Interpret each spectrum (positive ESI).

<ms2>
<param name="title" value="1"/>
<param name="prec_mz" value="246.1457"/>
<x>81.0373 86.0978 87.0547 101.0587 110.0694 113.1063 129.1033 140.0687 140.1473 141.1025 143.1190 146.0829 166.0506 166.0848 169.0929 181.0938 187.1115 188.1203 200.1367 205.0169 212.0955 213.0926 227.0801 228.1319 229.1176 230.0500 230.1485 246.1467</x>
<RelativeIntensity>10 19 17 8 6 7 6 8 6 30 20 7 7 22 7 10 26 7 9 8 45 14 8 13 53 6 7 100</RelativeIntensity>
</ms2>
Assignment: Likely formula C10H19N3O4 ([M+H]+, ion C10H20N3O4+). Elutes at 34 s.

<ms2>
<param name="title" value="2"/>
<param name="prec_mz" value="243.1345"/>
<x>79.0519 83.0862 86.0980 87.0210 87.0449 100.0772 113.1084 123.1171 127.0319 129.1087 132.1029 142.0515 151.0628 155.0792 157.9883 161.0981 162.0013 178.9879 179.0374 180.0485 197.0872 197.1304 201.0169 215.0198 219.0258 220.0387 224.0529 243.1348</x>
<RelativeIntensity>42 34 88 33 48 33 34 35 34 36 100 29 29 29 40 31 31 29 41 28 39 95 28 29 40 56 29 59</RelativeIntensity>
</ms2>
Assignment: Composition C11H19N2O4+; not identified further. Elutes at 37 s.

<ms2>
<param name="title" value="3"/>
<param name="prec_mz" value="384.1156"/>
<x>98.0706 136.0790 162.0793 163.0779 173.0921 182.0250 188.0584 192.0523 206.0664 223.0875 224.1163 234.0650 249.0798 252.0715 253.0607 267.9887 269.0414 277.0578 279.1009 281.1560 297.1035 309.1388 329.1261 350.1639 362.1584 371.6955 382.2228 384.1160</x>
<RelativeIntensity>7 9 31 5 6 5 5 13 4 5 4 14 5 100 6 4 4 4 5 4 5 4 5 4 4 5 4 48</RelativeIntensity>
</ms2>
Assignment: [M+H]+ of C14H17N5O8, probably S-N6-succinyladenosine, O=C(O)CC(Nc1ncnc2c1ncn2C1OC(CO)C(O)C1O)C(=O)O. Confidence 0.76. Elutes at 42 s.
Fragment ions: 384.1160: C14H18N5O8+ (precursor) | 279.1009: C13H15N2O5+ | 277.0578: C11H9N4O5+ | 269.0414: C10H9N2O7+ | 224.1163: C9H14N5O2+ | 206.0664: C7H12NO6+ | 188.0584: C8H6N5O+ | 173.0921: C7H13N2O3+
Structure candidates for C14H17N5O8 [M+H]+, most likely first: 0.76 S-N6-succinyladenosine, O=C(O)CC(Nc1ncnc2c1ncn2C1OC(CO)C(O)C1O)C(=O)O | 0.24 not listed

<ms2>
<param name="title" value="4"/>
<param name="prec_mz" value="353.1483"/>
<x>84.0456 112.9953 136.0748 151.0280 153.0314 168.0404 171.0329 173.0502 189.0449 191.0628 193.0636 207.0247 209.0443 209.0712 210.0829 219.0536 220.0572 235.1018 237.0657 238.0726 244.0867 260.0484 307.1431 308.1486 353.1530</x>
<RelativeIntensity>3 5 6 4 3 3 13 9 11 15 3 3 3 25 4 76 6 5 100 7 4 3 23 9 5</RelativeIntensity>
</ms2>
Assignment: Best ion formula, uncertain: C20H21N2O4+. This scan alone may not settle the call. Confidence 0.76. Elutes at 45 s.
Fragment ions: 353.1530: C20H21N2O4+ (precursor) | 237.0657: C14H9N2O2+ | 219.0536: C11H9NO4+• | 209.0712: C13H9N2O+
Structure candidates for C20H20N2O4 [M+H]+, most likely first: 0.11 CCOC(=O)CC1CC(C(=O)OCC)=C(c2ccccc2)C1(C#N)C#N | 0.89 not listed

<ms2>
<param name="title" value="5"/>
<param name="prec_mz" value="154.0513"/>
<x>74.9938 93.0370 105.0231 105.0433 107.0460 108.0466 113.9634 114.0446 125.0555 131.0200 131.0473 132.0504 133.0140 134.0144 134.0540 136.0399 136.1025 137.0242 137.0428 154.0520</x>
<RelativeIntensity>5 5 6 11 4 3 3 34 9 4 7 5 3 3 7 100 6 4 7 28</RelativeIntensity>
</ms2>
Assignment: Likely formula C7H7NO3 ([M+H]+, ion C7H8NO3+). Confidence 0.79. Elutes at 46 s.
Fragment ions: 154.0520: C7H8NO3+ (precursor) | 137.0242: C7H5O3+ | 136.0399: C7H6NO2+
Structure candidates for C7H7NO3 [M+H]+, most likely first: 0.10 O=C1C=CC(=CNO)C(O)=C1 | 0.04 4-aminosalicylic acid, Nc1ccc(C(=O)O)c(O)c1 | 0.86 not listed

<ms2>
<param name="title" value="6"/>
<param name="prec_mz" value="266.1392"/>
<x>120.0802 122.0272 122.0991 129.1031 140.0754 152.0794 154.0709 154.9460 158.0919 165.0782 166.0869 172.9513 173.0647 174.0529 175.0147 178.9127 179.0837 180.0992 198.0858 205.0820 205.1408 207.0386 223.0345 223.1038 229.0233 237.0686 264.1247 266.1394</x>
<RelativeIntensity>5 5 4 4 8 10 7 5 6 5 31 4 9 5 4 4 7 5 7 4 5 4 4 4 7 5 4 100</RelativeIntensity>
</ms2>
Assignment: Best ion formula, uncertain: C14H20NO4+. Elutes at 48 s.

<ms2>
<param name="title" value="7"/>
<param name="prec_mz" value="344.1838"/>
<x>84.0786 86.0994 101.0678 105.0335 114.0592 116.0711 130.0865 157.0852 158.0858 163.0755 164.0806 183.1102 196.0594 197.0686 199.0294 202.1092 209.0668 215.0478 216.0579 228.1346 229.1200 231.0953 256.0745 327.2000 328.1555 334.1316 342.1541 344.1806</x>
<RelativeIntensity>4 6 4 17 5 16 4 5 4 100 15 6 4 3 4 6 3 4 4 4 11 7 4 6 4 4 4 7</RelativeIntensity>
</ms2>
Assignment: Best ion formula, uncertain: C18H27NNaO4+. Confidence 0.60. Elutes at 53 s.
Fragment ions: 229.1200: C13H18NaO2+ | 202.1092: C9H16NO4+ | 196.0594: C7H11NNaO4+ | 163.0755: C10H11O2+ | 157.0852: C6H14NaO3+ | 130.0865: C6H12NO2+ | 116.0711: C5H10NO2+ | 105.0335: C7H5O+

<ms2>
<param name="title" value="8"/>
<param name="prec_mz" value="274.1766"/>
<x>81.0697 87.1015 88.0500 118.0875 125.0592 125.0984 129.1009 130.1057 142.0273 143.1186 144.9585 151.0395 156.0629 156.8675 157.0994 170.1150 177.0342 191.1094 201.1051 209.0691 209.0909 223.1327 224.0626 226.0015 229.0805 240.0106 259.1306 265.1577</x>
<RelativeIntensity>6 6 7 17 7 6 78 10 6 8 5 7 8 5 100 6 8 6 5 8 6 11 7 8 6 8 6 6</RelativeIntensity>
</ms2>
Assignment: Best ion formula, uncertain: C12H24N3O4+. Elutes at 54 s.

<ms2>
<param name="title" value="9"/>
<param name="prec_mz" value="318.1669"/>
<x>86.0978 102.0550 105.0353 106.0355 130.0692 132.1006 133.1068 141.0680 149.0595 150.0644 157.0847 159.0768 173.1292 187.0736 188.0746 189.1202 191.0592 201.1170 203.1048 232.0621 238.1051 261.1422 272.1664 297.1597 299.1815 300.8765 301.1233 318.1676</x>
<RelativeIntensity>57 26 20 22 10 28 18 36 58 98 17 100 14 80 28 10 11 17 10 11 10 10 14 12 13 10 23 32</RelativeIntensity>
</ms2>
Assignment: Best ion formula, uncertain: C13H24N3O6+. Confidence 0.59. Elutes at 55 s.
Fragment ions: 318.1676: C13H24N3O6+ (precursor) | 238.1051: C7H16N3O6+ | 203.1048: C8H15N2O4+ | 191.0592: C10H9NO3+• | 187.0736: C7H11N2O4+ | 173.1292: C8H17N2O2+ | 159.0768: C6H11N2O3+ | 102.0550: C4H8NO2+ | 86.0978: C5H12N+
Structure candidates for C13H23N3O6 [M+H]+, most likely first: 0.10 Gly-Glu-Leu, CC(C)CC(NC(=O)C(CCC(=O)O)NC(=O)CN)C(=O)O | 0.08 Asp-Ala-Ile, CCC(C)C(NC(=O)C(C)NC(=O)C(N)CC(=O)O)C(=O)O | 0.08 Gly-Glu-Ile, CCC(C)C(NC(=O)C(CCC(=O)O)NC(=O)CN)C(=O)O | 0.05 Glu-Gly-Leu, CC(C)CC(NC(=O)CNC(=O)C(N)CCC(=O)O)C(=O)O | 0.04 Ala-Asp-Leu, CC(C)CC(NC(=O)C(CC(=O)O)NC(=O)C(C)N)C(=O)O | 0.65 not listed

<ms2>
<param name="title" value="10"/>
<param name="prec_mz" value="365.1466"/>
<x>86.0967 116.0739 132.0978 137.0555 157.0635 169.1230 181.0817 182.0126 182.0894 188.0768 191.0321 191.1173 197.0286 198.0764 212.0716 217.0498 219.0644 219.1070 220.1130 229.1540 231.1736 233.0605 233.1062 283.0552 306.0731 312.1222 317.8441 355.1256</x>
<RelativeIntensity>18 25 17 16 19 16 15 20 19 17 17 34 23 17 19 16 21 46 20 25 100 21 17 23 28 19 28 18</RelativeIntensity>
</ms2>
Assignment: Mass differences fit C3H9N to 306.0731, C5H8O4 to 233.1062. Low-mass fragments fit 86.0967 C5H12N+. Possible markers: 86.0967 (leucine or isoleucine immonium). Elutes at 55 s.

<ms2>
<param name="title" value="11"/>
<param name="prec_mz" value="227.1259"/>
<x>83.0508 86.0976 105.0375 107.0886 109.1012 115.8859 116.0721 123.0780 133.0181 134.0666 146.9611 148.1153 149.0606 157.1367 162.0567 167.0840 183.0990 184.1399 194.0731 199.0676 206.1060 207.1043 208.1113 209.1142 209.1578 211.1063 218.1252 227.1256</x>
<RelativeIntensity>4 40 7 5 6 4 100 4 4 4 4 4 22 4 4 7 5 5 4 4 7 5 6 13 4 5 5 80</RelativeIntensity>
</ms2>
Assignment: Low-mass fragments fit 109.1012 C8H13+. Elutes at 63 s.

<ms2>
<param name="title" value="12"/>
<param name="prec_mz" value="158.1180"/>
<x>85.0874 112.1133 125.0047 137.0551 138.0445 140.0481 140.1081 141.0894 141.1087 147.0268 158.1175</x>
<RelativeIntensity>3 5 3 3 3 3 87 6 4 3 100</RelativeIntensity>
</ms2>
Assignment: Best ion formula, uncertain: C8H16NO2+. Another ion of the same compound would help confirm this. Confidence 0.89. Elutes at 67 s.

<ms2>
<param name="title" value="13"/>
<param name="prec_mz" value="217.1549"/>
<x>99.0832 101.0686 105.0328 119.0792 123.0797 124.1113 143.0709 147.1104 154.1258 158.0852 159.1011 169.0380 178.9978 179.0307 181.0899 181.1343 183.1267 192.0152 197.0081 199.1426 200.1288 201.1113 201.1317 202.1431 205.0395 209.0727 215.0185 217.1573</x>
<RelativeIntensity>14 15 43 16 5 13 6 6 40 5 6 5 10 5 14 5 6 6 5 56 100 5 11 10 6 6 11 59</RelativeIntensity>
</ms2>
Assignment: Likely formula C10H20N2O3 ([M+H]+, ion C10H21N2O3+). Elutes at 69 s.

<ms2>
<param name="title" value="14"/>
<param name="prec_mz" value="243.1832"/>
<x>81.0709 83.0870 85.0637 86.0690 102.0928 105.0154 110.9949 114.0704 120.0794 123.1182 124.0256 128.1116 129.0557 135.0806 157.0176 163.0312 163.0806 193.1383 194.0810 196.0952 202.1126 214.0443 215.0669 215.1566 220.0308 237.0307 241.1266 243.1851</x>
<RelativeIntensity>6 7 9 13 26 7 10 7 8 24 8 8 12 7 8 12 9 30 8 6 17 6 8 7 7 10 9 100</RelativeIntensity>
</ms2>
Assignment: Low-mass fragments fit 123.1182 C9H15+, 102.0928 C5H12NO+, 83.0870 C6H11+, 81.0709 C6H9+. Elutes at 72 s.

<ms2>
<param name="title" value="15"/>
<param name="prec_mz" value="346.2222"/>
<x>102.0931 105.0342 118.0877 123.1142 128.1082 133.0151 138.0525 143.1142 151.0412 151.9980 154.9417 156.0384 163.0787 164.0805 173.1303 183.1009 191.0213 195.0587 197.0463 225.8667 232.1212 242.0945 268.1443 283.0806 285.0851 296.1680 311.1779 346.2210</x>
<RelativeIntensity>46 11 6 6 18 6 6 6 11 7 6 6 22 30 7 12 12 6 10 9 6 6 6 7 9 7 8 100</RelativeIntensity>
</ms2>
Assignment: Low-mass fragments fit 128.1082 C7H14NO+, 118.0877 C5H12NO2+. Elutes at 74 s.

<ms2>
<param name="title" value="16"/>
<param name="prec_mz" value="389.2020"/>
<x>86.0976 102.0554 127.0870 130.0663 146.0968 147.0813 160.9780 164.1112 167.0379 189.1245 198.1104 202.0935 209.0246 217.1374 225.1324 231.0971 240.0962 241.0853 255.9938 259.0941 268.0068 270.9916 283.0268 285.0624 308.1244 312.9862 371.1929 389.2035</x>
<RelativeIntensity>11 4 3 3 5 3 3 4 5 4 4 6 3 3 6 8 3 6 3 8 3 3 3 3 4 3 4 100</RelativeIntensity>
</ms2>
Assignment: Mass differences fit H2O to 371.1929. Low-mass fragments fit 146.0968 C10H12N+, 130.0663 C9H8N+, 102.0554 C4H8NO2+, 86.0976 C5H12N+. Possible markers: 130.0663 (indole methylene), 86.0976 (leucine or isoleucine immonium). Elutes at 75 s.

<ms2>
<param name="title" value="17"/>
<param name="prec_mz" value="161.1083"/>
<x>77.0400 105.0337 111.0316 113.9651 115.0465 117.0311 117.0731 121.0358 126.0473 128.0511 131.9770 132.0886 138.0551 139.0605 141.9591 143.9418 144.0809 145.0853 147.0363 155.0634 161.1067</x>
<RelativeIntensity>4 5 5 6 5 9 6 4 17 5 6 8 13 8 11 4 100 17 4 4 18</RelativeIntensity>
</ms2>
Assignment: Likely formula C10H12N2 ([M+H]+, ion C10H13N2+). Confidence 0.89. Elutes at 77 s.
Fragment ions: 161.1067: C10H13N2+ (precursor) | 144.0809: C10H10N+ | 77.0400: C6H5+
Structure candidates for C10H12N2 [M+H]+, most likely first: 0.07 Anatabine, C1=CCC(c2cccnc2)NC1 | 0.03 Tryptamine, NCCc1c[nH]c2ccccc12 | 0.03 2H-quinolizin-1-ylmethanamine, NCC1=C2C=CC=CN2C=CC1 | 0.87 not listed

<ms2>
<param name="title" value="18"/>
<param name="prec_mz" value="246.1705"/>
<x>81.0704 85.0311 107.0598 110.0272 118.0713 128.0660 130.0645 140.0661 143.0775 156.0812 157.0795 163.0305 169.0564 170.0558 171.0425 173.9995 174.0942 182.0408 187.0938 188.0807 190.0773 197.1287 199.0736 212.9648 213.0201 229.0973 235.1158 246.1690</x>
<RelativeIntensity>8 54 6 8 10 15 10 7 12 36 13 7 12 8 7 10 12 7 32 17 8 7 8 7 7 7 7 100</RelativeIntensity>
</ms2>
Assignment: Low-mass fragments fit 81.0704 C6H9+. Elutes at 88 s.

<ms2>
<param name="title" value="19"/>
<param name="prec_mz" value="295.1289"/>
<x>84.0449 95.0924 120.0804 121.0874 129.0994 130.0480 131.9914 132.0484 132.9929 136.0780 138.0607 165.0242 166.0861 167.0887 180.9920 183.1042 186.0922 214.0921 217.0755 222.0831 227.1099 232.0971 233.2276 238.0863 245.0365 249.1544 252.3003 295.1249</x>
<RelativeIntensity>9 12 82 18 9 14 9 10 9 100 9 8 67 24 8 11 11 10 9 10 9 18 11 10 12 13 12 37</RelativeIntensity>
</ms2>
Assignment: Composition C14H19N2O5+; not identified further. Elutes at 91 s.

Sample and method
MS platform: maXis
Run type: blank
Data set: Danone fermentation study
Keywords: fecal, fermentation, fermented foods
Accession: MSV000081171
